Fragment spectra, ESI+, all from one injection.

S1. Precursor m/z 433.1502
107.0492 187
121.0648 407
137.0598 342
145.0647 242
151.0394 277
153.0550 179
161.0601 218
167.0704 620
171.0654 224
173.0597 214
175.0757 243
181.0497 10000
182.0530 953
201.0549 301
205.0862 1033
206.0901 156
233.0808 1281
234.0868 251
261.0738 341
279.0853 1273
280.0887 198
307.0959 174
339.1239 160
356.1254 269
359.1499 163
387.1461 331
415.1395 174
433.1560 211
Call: C22H25O9+; most likely C22H24O9 as [M+H]+. No structure assigned. RT = 155 s.
Ranked candidates for C22H24O9 [M+H]+: 9% COc1cc(CC2C(=O)OCC2C(=O)c2cc(OC)c(O)c(OC)c2)cc(OC)c1O (in silico); 5% COc1cc(C2OC(=O)C3C(c4cc(OC)c(O)c(OC)c4)OCC23)cc(OC)c1O (in silico); 3% C=C(C(=O)c1cc(OC)c(O)c(OC)c1)C(CO)C(=O)c1cc(OC)c(O)c(OC)c1; 83% not listed
Annotated peaks: m/z 121.0648 C8H9O+; m/z 167.0704 C9H11O3+; m/z 181.0497 C9H9O4+; m/z 205.0862 C12H13O3+; m/z 233.0808 C13H13O4+; m/z 279.0853 C14H15O6+

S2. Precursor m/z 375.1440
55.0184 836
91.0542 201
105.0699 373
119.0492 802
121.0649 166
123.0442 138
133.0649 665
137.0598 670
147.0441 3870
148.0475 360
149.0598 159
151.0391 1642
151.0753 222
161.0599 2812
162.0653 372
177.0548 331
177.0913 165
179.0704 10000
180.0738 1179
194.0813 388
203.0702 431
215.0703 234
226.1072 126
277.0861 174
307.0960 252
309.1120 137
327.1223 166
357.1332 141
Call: C20H23O7+; most likely C20H22O7 as [M+H]+. No structure assigned. RT = 163 s.
Annotated peaks: m/z 55.0184 C3H3O+; m/z 119.0492 C8H7O+; m/z 133.0649 C9H9O+; m/z 137.0598 C8H9O2+; m/z 147.0441 C9H7O2+; m/z 151.0391 C8H7O3+; m/z 161.0599 C10H9O2+; m/z 179.0704 C10H11O3+; m/z 203.0702 C12H11O3+

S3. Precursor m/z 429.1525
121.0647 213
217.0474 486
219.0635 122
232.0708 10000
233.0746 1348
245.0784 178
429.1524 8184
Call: Tentatively COc1cc(C(O)C(CO)Oc2c(OC)cc(C=CCO)cc2OC)ccc1O (C21H26O8, [M+Na]+). RT = 167 s.
Ranked candidates for C21H26O8 [M+Na]+: 60% COc1cc(C(O)C(CO)Oc2c(OC)cc(C=CCO)cc2OC)ccc1O; 4% COc1ccc(C(O)C(CO)Oc2c(OC)cc(C=CCO)cc2OC)cc1O; 36% not listed
Annotated peaks: m/z 217.0474 C10H10NaO4+; m/z 232.0708 C11H13NaO4+•; m/z 429.1524 precursor

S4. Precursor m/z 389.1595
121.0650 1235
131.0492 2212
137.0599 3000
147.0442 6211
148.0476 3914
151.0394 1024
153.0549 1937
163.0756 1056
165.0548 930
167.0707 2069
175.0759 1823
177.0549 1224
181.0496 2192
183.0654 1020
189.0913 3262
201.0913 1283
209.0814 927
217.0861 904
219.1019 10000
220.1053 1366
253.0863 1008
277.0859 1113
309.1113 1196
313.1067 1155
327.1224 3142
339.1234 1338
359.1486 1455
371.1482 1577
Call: [M+H]+ of C21H24O7; probably Medioresil, COc1cc(C2OCC3C(c4cc(OC)c(O)c(OC)c4)OCC23)ccc1O or a near isomer. RT = 169 s.
Ranked candidates for C21H24O7 [M+H]+: 35% Medioresil, COc1cc(C2OCC3C(c4cc(OC)c(O)c(OC)c4)OCC23)ccc1O; 3% COc1cc(C2OCC3C(c4cc(O)c(OC)c(OC)c4)OCC23)ccc1O; 3% Simulanol, COc1cc(C2Oc3c(OC)cc(C=CCO)cc3C2CO)cc(OC)c1O; 59% not listed
Annotated peaks: m/z 121.0650 C8H9O+; m/z 131.0492 C9H7O+; m/z 137.0599 C8H9O2+; m/z 147.0442 C9H7O2+; m/z 151.0394 C8H7O3+; m/z 153.0549 C8H9O3+; m/z 163.0756 C10H11O2+; m/z 165.0548 C9H9O3+; m/z 167.0707 C9H11O3+; m/z 175.0759 C11H11O2+; m/z 177.0549 C10H9O3+; m/z 181.0496 C9H9O4+; m/z 183.0654 C9H11O4+; m/z 189.0913 C12H13O2+; m/z 201.0913 C13H13O2+; m/z 209.0814 C11H13O4+; m/z 217.0861 C13H13O3+; m/z 219.1019 C13H15O3+; m/z 253.0863 C16H13O3+; m/z 277.0859 C18H13O3+; m/z 309.1113 C19H17O4+ (C2H8O3 lost); m/z 313.1067 C18H17O5+ (C3H8O2 lost); m/z 327.1224 C19H19O5+ (C2H6O2 lost); m/z 339.1234 C20H19O5+ (CH6O2 lost); m/z 359.1486 C20H23O6+ (CH2O lost); m/z 371.1482 C21H23O6+ (H2O lost)

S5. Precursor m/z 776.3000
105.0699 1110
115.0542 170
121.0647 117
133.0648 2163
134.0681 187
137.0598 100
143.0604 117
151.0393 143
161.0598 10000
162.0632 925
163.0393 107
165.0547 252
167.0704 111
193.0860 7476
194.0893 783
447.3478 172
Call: Tentative composition C34H50NO19+. RT = 173 s.
Annotated peaks: m/z 105.0699 C8H9+; m/z 133.0648 C9H9O+; m/z 161.0598 C10H9O2+; m/z 193.0860 C11H13O3+

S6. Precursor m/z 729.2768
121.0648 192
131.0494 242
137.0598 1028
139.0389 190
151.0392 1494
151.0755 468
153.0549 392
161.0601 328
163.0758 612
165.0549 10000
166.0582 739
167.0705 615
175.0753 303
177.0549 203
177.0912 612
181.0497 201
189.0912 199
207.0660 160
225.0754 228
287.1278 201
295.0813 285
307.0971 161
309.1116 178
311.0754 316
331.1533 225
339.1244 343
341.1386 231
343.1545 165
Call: Tentative composition C37H45O15+. A better scan would help confirm this. RT = 177 s.
Annotated peaks: m/z 137.0598 C8H9O2+; m/z 151.0392 C8H7O3+; m/z 151.0755 C9H11O2+; m/z 163.0758 C10H11O2+; m/z 165.0549 C9H9O3+; m/z 167.0705 C9H11O3+; m/z 177.0912 C11H13O2+

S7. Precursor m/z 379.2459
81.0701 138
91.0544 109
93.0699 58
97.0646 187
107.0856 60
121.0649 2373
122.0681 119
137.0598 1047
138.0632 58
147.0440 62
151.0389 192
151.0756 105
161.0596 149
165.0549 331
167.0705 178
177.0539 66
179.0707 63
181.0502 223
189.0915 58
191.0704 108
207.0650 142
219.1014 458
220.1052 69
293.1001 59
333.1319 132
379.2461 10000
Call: Low-mass fragments fit 81.0701 C6H9+. Tentative formulas, best first: C22H35O5+ (score 0.17, explains 90%). RT = 178 s

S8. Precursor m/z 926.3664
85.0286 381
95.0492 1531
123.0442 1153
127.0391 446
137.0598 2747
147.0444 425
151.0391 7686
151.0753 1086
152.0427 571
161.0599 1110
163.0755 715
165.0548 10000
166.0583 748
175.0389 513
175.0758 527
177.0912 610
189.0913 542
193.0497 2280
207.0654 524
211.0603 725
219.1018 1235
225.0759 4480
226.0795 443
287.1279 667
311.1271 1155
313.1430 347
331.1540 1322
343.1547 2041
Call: [M+NH4]+ of C43H56O21; a weak lead is CC=C1C(OC2OC(CO)C(O)C(O)C2O)OC=C(C(=O)OC)C1CC(=O)OCC1OC(Oc2ccc(C3Oc4c(OC)cc(CCCO)cc4C3CO)cc2OC)C(O)C(O)C1O or something close to it. RT = 184 s.
Ranked candidates for C43H56O21 [M+NH4]+: 13% CC=C1C(OC2OC(CO)C(O)C(O)C2O)OC=C(C(=O)OC)C1CC(=O)OCC1OC(Oc2ccc(C3Oc4c(OC)cc(CCCO)cc4C3CO)cc2OC)C(O)C(O)C1O; 87% not listed
Annotated peaks: m/z 95.0492 C6H7O+; m/z 123.0442 C7H7O2+; m/z 127.0391 C6H7O3+; m/z 137.0598 C8H9O2+; m/z 147.0444 C9H7O2+; m/z 151.0391 C8H7O3+; m/z 151.0753 C9H11O2+; m/z 161.0599 C10H9O2+; m/z 163.0755 C10H11O2+; m/z 165.0548 C9H9O3+; m/z 175.0389 C10H7O3+; m/z 175.0758 C11H11O2+; m/z 177.0912 C11H13O2+; m/z 189.0913 C12H13O2+; m/z 193.0497 C10H9O4+; m/z 207.0654 C11H11O4+; m/z 211.0603 C10H11O5+; m/z 219.1018 C13H15O3+; m/z 225.0759 C11H13O5+; m/z 287.1279 C17H19O4+; m/z 311.1271 C19H19O4+; m/z 331.1540 C19H23O5+; m/z 343.1547 C20H23O5+

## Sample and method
Acquired on: Q Exactive
Run details: material: bedding; run type: medium control
Dataset: ONR RatStudy
Repository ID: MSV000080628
